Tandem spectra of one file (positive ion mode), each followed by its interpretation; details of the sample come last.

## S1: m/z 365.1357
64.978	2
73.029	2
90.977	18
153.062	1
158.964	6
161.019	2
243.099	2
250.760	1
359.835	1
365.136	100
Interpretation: The ion is C20H22NaO5+. Another ion of the same compound would help confirm this. Retention 441 s.

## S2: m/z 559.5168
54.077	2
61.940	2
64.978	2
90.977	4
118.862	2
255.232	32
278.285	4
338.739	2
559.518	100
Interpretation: Tentatively N-[2-(hexadecanoylamino)ethyl]hexadecanamide, CCCCCCCCCCCCCCCC(=O)NCCNC(=O)CCCCCCCCCCCCCCC or a related isomer (C34H68N2O2, [M+Na]+). Another ion of the same compound would help confirm this. (p = 0.62). Retention 439 s.
Annotated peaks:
  255.232: C16H31O2+
  278.285: C19H36N+
  559.518: precursor

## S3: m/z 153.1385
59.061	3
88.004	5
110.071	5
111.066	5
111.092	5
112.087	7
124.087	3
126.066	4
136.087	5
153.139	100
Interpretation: Tentative composition C9H17N2+. This scan alone may not settle the call. Retention 443 s.

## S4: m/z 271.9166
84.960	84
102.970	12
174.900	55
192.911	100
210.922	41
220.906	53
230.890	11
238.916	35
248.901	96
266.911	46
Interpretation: Likely inorganic or metal-containing ion. (p = 0.80). Retention 478 s.

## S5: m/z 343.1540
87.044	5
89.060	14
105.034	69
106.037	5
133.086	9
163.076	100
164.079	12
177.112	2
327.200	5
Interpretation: [M+H]+ of C20H22O5; best candidate, uncertain: Di(propylene glycol) dibenzoate, CC(COCC(C)OC(=O)c1ccccc1)OC(=O)c1ccccc1. Class: Benzene and substituted derivatives. (p = 0.60). Retention 479 s.
Annotated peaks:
  87.044: C4H7O2+
  105.034: C7H5O+
  163.076: C10H11O2+ (loss of C10H12O3)
Structure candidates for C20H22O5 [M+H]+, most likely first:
  Di(propylene glycol) dibenzoate, CC(COCC(C)OC(=O)c1ccccc1)OC(=O)c1ccccc1 0.60
  2-(2-benzoyloxypropoxy)propyl benzoate, CC(COC(=O)c1ccccc1)OCC(C)OC(=O)c1ccccc1 0.11
  3-(3-benzoyloxypropoxy)propyl benzoate, O=C(OCCCOCCCOC(=O)c1ccccc1)c1ccccc1 0.10
  2-(1-benzoyloxypropan-2-yloxy)propyl benzoate, CC(COC(=O)c1ccccc1)OC(C)COC(=O)c1ccccc1 0.09
  none of these 0.10

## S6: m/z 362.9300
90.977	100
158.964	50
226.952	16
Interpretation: Likely salt cluster ion: C2H9O10SNa6+. (p = 0.97). Retention 448 s.

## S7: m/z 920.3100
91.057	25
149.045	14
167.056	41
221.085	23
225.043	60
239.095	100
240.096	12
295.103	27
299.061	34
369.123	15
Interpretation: Likely siloxane background ion. (p = 0.95). Retention 444 s.

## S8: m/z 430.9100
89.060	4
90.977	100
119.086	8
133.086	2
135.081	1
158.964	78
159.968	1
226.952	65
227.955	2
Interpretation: Likely inorganic or metal-containing ion. (p = 0.80). Retention 451 s.

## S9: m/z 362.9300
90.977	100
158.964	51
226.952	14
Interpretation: Likely salt cluster ion: C2H9O10SNa6+. (p = 0.97). Retention 459 s.

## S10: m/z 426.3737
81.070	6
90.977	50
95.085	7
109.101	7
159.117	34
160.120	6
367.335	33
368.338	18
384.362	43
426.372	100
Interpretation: Tentative composition C29H48NO+. This scan alone may not settle the call. (p = 0.75). Retention 458 s.
Annotated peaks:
  81.070: C6H9+
  95.085: C7H11+
  109.101: C8H13+
  159.117: C12H15+
  367.335: C27H43+ (loss of C2H5NO)
  384.362: C27H46N+ (loss of C2H2O)
  426.372: precursor

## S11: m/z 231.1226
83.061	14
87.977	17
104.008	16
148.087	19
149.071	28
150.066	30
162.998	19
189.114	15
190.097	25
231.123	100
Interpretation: Tentative composition C12H15N4O+. This scan alone may not settle the call. (p = 0.69). Retention 445 s.
Annotated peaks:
  83.061: C4H7N2+ (loss of C8H8N2O)
  148.087: C8H10N3+ (loss of C4H5NO)
  149.071: C8H9N2O+ (loss of C4H6N2)
  150.066: C7H8N3O+ (loss of C5H7N)
  189.114: C10H13N4+ (loss of C2H2O)
  190.097: C10H12N3O+ (loss of C2H3N)
  231.123: precursor

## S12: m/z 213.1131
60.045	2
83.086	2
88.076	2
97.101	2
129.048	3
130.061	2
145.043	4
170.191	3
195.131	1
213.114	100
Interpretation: Tentative composition C12H13N4+. Another ion of the same compound would help confirm this. Retention 439 s.

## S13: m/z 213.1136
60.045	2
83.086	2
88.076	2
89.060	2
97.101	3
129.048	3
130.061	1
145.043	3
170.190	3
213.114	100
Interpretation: Tentative composition C12H13N4+. Another ion of the same compound would help confirm this. Retention 451 s.

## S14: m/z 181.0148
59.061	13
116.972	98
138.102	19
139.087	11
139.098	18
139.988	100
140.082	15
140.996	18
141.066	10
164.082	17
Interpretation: Likely nickel adduct ion: NiC6H9N3+. (p = 0.54). Retention 453 s.

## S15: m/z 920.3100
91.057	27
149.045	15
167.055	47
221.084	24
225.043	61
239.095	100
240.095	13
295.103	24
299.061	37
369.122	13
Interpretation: Likely siloxane background ion. (p = 0.95). Retention 434 s.

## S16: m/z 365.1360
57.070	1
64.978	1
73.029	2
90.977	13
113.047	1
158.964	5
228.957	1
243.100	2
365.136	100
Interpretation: Tentative composition C20H22NaO5+. Another ion of the same compound would help confirm this. Retention 452 s.

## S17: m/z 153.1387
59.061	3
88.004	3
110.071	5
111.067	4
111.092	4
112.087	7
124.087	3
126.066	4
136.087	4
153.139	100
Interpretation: Tentative composition C9H17N2+. This scan alone may not settle the call. Retention 430 s.

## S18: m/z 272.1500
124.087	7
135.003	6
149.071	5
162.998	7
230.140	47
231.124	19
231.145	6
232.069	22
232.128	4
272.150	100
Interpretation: Tentative composition C14H18N5O+. Another ion of the same compound would help confirm this. (p = 0.82). Retention 448 s.
Annotated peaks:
  124.087: C6H10N3+ (loss of C8H8N2O)
  149.071: C8H9N2O+ (loss of C6H9N3)
  230.140: C12H16N5+ (loss of C2H2O)
  231.124: C12H15N4O+ (loss of C2H3N)
  272.150: precursor

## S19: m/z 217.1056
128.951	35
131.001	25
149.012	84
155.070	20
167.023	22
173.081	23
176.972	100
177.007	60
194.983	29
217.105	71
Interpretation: Tentative composition C9H14N4NaO+. This scan alone may not settle the call. Much of the strong signal is not assigned to this ion. Retention 480 s.

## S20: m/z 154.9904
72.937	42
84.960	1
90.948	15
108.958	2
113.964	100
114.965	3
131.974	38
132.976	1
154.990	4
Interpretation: Likely inorganic or metal-containing ion. (p = 0.80). Retention 476 s.

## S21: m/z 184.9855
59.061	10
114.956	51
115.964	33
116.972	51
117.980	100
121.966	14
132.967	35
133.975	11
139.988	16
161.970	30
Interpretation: Likely inorganic or metal-containing ion. (p = 0.80). Retention 450 s.

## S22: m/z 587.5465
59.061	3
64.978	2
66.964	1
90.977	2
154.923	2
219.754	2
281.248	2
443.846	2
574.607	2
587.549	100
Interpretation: Likely inorganic or metal-containing ion. This scan alone may not settle the call. (p = 0.78). Retention 440 s.

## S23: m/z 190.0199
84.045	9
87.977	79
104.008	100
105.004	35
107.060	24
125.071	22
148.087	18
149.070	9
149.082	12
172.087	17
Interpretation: No confident formula. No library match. Retention 454 s.

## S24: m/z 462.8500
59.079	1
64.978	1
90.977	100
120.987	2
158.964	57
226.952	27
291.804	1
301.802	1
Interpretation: Likely salt cluster ion: C4H8O10Cl2Na6K+. (p = 0.87). Retention 435 s.

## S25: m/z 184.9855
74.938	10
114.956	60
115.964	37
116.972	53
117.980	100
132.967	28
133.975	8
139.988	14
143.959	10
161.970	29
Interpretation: Likely inorganic or metal-containing ion. (p = 0.80). Retention 464 s.

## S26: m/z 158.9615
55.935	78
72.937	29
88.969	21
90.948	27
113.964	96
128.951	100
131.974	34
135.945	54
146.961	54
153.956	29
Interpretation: Likely inorganic or metal-containing ion. (p = 0.80). Retention 478 s.

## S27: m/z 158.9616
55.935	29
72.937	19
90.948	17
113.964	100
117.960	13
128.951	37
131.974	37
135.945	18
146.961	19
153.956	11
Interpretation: Likely inorganic or metal-containing ion. (p = 0.80). Retention 468 s.

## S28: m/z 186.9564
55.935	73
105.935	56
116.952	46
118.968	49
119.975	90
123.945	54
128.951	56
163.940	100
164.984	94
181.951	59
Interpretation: Likely inorganic or metal-containing ion. (p = 0.80). Retention 472 s.

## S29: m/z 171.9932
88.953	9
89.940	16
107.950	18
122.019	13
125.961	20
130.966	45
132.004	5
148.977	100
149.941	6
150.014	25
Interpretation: Likely inorganic or metal-containing ion. (p = 0.80). Retention 474 s.

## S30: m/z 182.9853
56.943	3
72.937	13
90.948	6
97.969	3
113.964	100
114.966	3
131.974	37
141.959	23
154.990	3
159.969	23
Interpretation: Likely inorganic or metal-containing ion. (p = 0.80). Retention 475 s.

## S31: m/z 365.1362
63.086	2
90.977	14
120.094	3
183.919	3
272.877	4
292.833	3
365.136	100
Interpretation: The ion is C20H22NaO5+. Another ion of the same compound would help confirm this. Retention 476 s.

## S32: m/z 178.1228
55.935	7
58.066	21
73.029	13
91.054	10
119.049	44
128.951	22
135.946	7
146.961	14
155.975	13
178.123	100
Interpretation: Tentatively trimethyl(phenacyl)azanium, C[N+](C)(C)CC(=O)c1ccccc1 or a related isomer (C11H16NO, [M]+). Retention 472 s.

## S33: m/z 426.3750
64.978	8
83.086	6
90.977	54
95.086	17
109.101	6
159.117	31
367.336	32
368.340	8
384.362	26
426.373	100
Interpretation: Tentative composition C29H48NO+. This scan alone may not settle the call. (p = 0.72). Retention 436 s.
Annotated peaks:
  83.086: C6H11+
  95.086: C7H11+
  109.101: C8H13+
  159.117: C12H15+
  367.336: C27H43+ (loss of C2H5NO)
  384.362: C27H46N+ (loss of C2H2O)
  426.373: precursor

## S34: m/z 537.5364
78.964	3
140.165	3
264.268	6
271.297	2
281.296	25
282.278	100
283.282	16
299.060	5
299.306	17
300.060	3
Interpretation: Tentatively N-[2-(hexadecanoylamino)ethyl]hexadecanamide, CCCCCCCCCCCCCCCC(=O)NCCNC(=O)CCCCCCCCCCCCCCC or a related isomer (C34H68N2O2, [M+H]+). (p = 0.67). Retention 454 s.
Annotated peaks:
  264.268: C18H34N+
  281.296: C18H37N2+
  282.278: C18H36NO+
  299.306: C18H39N2O+
Structure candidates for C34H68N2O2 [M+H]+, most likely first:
  N-[2-(hexadecanoylamino)ethyl]hexadecanamide, CCCCCCCCCCCCCCCC(=O)NCCNC(=O)CCCCCCCCCCCCCCC 0.67
  none of these 0.33

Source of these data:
Sample origin: Homo sapiens
Instrument: Q Exactive
Sample: material: feces; time: day 5; extract: ethanol-water (9:1); method: C18 reverse phase, positive ESI, Q Exactive
